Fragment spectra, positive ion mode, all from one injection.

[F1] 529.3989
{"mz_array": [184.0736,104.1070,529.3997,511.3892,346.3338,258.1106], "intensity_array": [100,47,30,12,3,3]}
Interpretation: Ranked ion formulas (unconfirmed): C32H53N2O4+ (89% of fragment height). The first would be C32H52N2O4 as [M+H]+. Assuming C32H53N2O4+: main product ions: 511.3892 C32H51N2O3+, 104.1070 C5H14NO+. Neutral losses: H2O to 511.3892. RT 463 s.

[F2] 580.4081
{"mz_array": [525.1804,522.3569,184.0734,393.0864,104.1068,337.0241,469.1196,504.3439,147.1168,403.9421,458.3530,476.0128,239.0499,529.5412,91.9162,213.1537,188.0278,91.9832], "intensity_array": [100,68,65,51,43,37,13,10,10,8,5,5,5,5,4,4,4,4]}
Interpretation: Best ion formula, uncertain: C28H59N3O7P+. A better scan would help confirm this. Much of the strong signal is not assigned to this ion. RT 465 s.

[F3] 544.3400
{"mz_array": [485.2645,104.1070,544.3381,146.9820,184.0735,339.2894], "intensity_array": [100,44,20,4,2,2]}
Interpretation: Best ion formula, uncertain: C28H51NO7P+. RT 466 s.

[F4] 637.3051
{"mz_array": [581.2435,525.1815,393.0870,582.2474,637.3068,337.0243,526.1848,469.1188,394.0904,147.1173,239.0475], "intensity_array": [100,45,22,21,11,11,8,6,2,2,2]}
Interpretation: Best ion formula, uncertain: C33H51O8P2+. Confidence 0.58. RT 466 s.
Ranked candidates for C33H50O8P2 [M+H]+: 47% CC(C)(C)c1ccc(OP2(=O)OCC3(CO2)COP(=O)(Oc2ccc(C(C)(C)C)cc2C(C)(C)C)OC3)c(C(C)(C)C)c1; 53% none of these
Peak assignments: 337.0243 = C11H15O8P2+; 393.0870 = C15H23O8P2+; 469.1188 = C21H27O8P2+ (C12H24 lost); 525.1815 = C25H35O8P2+ (C8H16 lost); 581.2435 = C29H43O8P2+ (C4H8 lost); 637.3068 = precursor

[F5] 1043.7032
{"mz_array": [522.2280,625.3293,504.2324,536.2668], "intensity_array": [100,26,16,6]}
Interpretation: Best ion formula, uncertain: C52H105N2O14P2+. Much of the strong signal is not assigned to this ion. RT 467 s.

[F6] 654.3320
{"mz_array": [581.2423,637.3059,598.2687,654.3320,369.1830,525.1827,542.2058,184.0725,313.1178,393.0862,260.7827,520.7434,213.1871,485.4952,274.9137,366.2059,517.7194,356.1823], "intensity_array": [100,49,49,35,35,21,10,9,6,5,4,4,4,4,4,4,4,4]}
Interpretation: Best ion formula, uncertain: C33H54NO8P2+. A better scan would help confirm this. Confidence 0.76. RT 468 s.
Peak assignments: 184.0725 = C5H15NO4P+; 369.1830 = C19H30O5P+; 393.0862 = C15H23O8P2+; 542.2058 = C25H38NO8P2+ (C8H16 lost); 581.2423 = C29H43O8P2+ (C4H11N lost); 598.2687 = C29H46NO8P2+ (C4H8 lost); 637.3059 = C33H51O8P2+ (NH3 lost); 654.3320 = precursor

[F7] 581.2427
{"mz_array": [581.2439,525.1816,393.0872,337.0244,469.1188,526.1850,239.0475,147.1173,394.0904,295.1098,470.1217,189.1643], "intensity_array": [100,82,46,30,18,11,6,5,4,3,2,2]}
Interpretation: Neutral losses: C4H8 to 525.1816. Small ions: 147.1173 C11H15+. RT 475 s.

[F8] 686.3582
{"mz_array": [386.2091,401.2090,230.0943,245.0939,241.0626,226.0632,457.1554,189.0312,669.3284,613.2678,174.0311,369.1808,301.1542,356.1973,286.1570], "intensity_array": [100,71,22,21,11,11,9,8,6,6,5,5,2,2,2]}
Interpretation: Unassigned. RT 482 s.

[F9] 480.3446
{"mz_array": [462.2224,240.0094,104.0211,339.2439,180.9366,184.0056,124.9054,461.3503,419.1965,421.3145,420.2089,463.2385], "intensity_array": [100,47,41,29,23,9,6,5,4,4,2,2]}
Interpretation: Best ion formula, uncertain: C24H51NO6P+. A better scan would help confirm this. Much of the strong signal is not assigned to this ion. RT 488 s.

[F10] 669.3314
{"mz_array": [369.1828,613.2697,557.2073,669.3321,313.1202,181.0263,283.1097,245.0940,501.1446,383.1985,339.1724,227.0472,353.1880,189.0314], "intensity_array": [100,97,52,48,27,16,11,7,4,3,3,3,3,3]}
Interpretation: Ranked ion formulas (unconfirmed): C34H55O9P2+ (100% of fragment height). Neutral losses: C4H8 to 613.2697. RT 493 s.

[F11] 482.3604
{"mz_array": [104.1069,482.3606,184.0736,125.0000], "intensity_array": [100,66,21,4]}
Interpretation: Likely the lipid LPC O-16:0 (C24H52NO6P, [M+H]+). Confidence 0.84. RT 495 s.
Peak assignments: 104.1069 = C5H14NO+; 125.0000 = C2H6O4P+; 184.0736 = C5H15NO4P+; 482.3606 = precursor

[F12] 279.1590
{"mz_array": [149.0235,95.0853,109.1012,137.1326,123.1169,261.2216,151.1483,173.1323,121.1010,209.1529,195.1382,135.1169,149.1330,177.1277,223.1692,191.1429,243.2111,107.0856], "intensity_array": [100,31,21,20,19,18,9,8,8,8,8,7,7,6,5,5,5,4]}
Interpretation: Likely formula C16H22O4 ([M+H]+, ion C16H23O4+). Class: Benzene and substituted derivatives. Confidence 0.98. RT 514 s.
Ranked candidates for C16H22O4 [M+H]+: 30% Dibutyl phthalate, CCCCOC(=O)c1ccccc1C(=O)OCCCC; 10% Diisobutyl phthalate, CC(C)COC(=O)c1ccccc1C(=O)OCC(C)C; 4% MEHP, CCCCC(CC)COC(=O)c1ccccc1C(=O)O; 56% none of these
Peak assignments: 95.0853 = C7H11+ (C9H12O4 lost); 107.0856 = C8H11+ (C8H12O4 lost); 109.1012 = C8H13+ (C8H10O4 lost); 121.1010 = C9H13+ (C7H10O4 lost); 123.1169 = C9H15+ (C7H8O4 lost); 135.1169 = C10H15+ (C6H8O4 lost); 137.1326 = C10H17+ (C6H6O4 lost); 149.0235 = C8H5O3+ (C8H18O lost); 149.1330 = C11H17+ (C5H6O4 lost); 151.1483 = C11H19+ (C5H4O4 lost); 173.1323 = C13H17+ (C3H6O4 lost); 177.1277 = C12H17O+ (C4H6O3 lost); 191.1429 = C13H19O+ (C3H4O3 lost); 195.1382 = C12H19O2+ (C4H4O2 lost); 209.1529 = C13H21O2+ (C3H2O2 lost); 223.1692 = C14H23O2+ (C2O2 lost)

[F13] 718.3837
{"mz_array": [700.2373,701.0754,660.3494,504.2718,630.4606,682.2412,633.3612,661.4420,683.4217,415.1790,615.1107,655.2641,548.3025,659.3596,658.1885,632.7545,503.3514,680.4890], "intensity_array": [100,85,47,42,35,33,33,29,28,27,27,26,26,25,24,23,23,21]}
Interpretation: Best ion formula, uncertain: C35H62NO10P2+. Another ion of the same compound would help confirm this. RT 520 s.

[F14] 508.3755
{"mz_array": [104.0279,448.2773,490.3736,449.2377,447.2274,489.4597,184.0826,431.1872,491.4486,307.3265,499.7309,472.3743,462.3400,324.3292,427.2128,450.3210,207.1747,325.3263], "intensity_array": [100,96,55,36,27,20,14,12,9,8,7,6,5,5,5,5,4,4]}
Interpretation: Best ion formula, uncertain: C26H55NO6P+. RT 522 s.

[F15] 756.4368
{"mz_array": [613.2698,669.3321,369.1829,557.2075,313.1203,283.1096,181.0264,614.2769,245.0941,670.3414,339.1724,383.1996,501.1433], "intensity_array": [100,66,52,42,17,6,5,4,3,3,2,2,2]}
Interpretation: Ranked ion formulas (unconfirmed): C39H68NO9P2+ (100% of fragment height). RT 527 s.

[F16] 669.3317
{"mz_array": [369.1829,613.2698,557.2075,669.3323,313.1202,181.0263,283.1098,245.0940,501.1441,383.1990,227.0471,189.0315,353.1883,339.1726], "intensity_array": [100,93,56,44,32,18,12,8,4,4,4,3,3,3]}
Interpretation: Ranked ion formulas (unconfirmed): C34H55O9P2+ (100% of fragment height). Neutral losses: C4H8 to 613.2698. RT 532 s.

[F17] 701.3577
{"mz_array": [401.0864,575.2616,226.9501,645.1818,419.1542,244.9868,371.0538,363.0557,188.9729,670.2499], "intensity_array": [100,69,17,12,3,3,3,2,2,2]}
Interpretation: Best ion formula, uncertain: C35H59O10P2+. A better scan would help confirm this. Much of the strong signal is not assigned to this ion. RT 534 s.

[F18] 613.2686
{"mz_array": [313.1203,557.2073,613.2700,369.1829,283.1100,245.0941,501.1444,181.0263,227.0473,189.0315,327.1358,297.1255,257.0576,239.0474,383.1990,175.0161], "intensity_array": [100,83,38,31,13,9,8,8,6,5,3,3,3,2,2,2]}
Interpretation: Ranked ion formulas (unconfirmed): C30H47O9P2+ (100% of fragment height). Neutral losses: C4H8 to 557.2073. RT 534 s.

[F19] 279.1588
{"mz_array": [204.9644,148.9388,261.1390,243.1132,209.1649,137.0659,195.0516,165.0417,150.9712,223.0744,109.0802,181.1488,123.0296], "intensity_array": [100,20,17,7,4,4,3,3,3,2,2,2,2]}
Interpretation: Ion formula C16H23O4+; adduct and structure open. A better scan would help confirm this. Much of the strong signal is not assigned to this ion. RT 540 s.

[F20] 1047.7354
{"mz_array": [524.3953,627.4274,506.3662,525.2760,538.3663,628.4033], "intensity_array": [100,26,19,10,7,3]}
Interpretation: Ion formula C52H109N2O14P2+; adduct and structure open. A better scan would help confirm this. Much of the strong signal is not assigned to this ion. RT 546 s.

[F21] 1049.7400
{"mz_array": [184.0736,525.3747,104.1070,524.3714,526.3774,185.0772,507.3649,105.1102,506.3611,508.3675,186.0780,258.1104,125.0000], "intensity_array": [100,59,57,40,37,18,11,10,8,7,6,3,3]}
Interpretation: Best ion formula, uncertain: C52H109N2O14P2+. What was isolated is the M+2 isotope of that ion. Confidence 0.65. RT 548 s.

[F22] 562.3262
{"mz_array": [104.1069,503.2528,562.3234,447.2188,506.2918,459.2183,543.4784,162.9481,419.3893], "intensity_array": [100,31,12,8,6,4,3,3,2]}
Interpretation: A weak lead: LPC 18:0, C26H54NO7P, [M+K]+. Confidence 0.69. RT 552 s.
Peak assignments: 104.1069 = C5H14NO+; 503.2528 = C23H45KO7P+ (C3H9N lost); 562.3234 = precursor

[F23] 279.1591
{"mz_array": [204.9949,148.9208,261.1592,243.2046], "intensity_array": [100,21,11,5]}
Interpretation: Ion formula C16H23O4+; adduct and structure open. A better scan would help confirm this. Much of the strong signal is not assigned to this ion. RT 562 s.

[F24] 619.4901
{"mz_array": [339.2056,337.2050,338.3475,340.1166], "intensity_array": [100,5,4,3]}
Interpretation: Best ion formula, uncertain: C36H68NaO6+. A better scan would help confirm this. RT 567 s.

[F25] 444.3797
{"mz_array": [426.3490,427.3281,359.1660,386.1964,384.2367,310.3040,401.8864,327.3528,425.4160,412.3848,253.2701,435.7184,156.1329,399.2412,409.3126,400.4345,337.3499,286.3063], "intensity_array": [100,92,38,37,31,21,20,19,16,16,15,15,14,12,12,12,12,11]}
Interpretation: Best ion formula, uncertain: C24H50N3O4+. A better scan would help confirm this. Much of the strong signal is not assigned to this ion. RT 581 s.

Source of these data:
Source: Homo sapiens
Instrument: LTQ Velos ETD
Sample: material: blood plasma; method: LC-MS/MS lipidomics, positive mode; clinical group: undiagnosed disease network participant (proband or relative)
Title: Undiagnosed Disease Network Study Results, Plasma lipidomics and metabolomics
